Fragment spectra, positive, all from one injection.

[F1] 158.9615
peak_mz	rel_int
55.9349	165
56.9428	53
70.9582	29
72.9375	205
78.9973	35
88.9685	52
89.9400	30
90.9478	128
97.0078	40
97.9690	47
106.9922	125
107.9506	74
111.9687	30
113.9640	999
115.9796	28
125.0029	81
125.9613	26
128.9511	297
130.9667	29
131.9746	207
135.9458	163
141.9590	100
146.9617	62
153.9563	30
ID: Likely inorganic or metal-containing ion. Estimated probability 0.80. Elutes at 1.9 min.

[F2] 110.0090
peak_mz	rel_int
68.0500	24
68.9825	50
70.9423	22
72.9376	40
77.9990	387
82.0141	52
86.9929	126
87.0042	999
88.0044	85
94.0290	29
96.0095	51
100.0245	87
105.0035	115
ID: Likely magnesium adduct ion: MgC3H4NO2+. Estimated probability 0.94. Elutes at 1.7 min.

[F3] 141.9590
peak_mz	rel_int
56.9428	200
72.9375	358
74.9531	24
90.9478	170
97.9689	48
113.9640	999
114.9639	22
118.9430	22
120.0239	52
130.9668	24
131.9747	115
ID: Likely inorganic or metal-containing ion. Estimated probability 0.80. Elutes at 2.1 min.

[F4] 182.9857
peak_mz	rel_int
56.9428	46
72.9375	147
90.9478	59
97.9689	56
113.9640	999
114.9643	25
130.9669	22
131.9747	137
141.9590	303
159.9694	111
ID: Likely inorganic or metal-containing ion. Estimated probability 0.80. Elutes at 2.2 min.

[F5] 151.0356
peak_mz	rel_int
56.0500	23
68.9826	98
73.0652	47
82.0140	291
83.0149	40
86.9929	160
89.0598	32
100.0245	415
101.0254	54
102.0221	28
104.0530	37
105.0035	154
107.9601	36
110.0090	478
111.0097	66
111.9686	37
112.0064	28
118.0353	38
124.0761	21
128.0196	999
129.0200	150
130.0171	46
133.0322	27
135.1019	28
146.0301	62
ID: Likely magnesium adduct ion: MgC5H7N2O2+. Estimated probability 0.79. Elutes at 1.9 min.

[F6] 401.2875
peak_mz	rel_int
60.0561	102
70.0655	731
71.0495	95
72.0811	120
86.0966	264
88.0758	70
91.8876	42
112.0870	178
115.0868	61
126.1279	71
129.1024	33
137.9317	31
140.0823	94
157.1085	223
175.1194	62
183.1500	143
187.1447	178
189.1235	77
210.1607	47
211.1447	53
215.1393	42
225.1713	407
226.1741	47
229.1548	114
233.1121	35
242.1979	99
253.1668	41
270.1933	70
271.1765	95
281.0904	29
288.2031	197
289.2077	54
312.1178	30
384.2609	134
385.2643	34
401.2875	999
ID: C18H37N6O4+; most likely C18H36N6O4 as [M+H]+. No structure assigned. Likely class: Polypeptides. Estimated probability 0.96. Elutes at 1.8 min.
Possible structures for C18H36N6O4 [M+H]+ (probability): Arg-Ile-Ile, CCC(C)C(NC(=O)C(NC(=O)C(N)CCCN=C(N)N)C(C)CC)C(=O)O (8%); Arg-Ile-Leu, CCC(C)C(NC(=O)C(N)CCCN=C(N)N)C(=O)NC(CC(C)C)C(=O)O (4%); Arg-Leu-Ile, CCC(C)C(NC(=O)C(CC(C)C)NC(=O)C(N)CCCN=C(N)N)C(=O)O (4%); not listed (84%)
Peak formulas, by exact mass: 401.2875 precursor; 384.2609 C18H34N5O4+ (loss of NH3); 288.2031 C12H26N5O3+; 271.1765 C12H23N4O3+; 270.1933 C12H24N5O2+; 253.1668 C12H21N4O2+; 242.1979 C11H24N5O+; 229.1548 C11H21N2O3+; 225.1713 C11H21N4O+; 215.1393 C10H19N2O3+; 211.1447 C11H19N2O2+; 210.1607 C11H20N3O+; 189.1235 C8H17N2O3+; 187.1447 C9H19N2O2+; 183.1500 C10H19N2O+; 175.1194 C6H15N4O2+; 157.1085 C6H13N4O+; 140.0823 C6H10N3O+; 129.1024 C6H13N2O+; 126.1279 C8H16N+; 115.0868 C5H11N2O+; 112.0870 C5H10N3+; 88.0758 C4H10NO+; 86.0966 C5H12N+; 72.0811 C4H10N+; 71.0495 C4H7O+; 70.0655 C4H8N+

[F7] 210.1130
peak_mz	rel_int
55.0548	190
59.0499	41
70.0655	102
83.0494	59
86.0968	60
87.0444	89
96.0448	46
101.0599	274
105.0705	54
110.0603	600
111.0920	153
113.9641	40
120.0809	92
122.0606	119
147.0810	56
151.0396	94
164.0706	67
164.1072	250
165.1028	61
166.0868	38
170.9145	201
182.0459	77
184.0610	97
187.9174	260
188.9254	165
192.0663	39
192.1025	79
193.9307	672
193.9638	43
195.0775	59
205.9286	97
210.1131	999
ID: Best ion formula, uncertain: C11H16NO3+. Estimated probability 0.54. Elutes at 1.8 min.
Peak formulas, by exact mass: 210.1131 precursor; 192.1025 C11H14NO2+ (loss of H2O); 166.0868 C9H12NO2+ (loss of C2H4O); 164.1072 C10H14NO+ (loss of CH2O2); 164.0706 C9H10NO2+ (loss of C2H6O); 151.0396 C8H7O3+ (loss of C3H9N); 147.0810 C10H11O+ (loss of CH5NO2); 122.0606 C7H8NO+ (loss of C4H8O2); 120.0809 C8H10N+ (loss of C3H6O3); 110.0603 C6H8NO+; 105.0705 C8H9+; 101.0599 C5H9O2+; 96.0448 C5H6NO+; 87.0444 C4H7O2+; 86.0968 C5H12N+; 83.0494 C5H7O+; 70.0655 C4H8N+; 59.0499 C3H7O+; 55.0548 C4H7+

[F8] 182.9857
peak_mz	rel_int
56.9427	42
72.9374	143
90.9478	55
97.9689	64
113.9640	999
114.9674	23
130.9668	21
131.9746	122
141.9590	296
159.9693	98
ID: Likely inorganic or metal-containing ion. Estimated probability 0.80. Elutes at 2.0 min.

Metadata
Organism: Homo sapiens
MS platform: Q Exactive
Method: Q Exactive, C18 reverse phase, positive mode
Material: feces
Treatment: vegan diet
Extract: methanol-water (1:1)
Material form: aqueous
Dataset: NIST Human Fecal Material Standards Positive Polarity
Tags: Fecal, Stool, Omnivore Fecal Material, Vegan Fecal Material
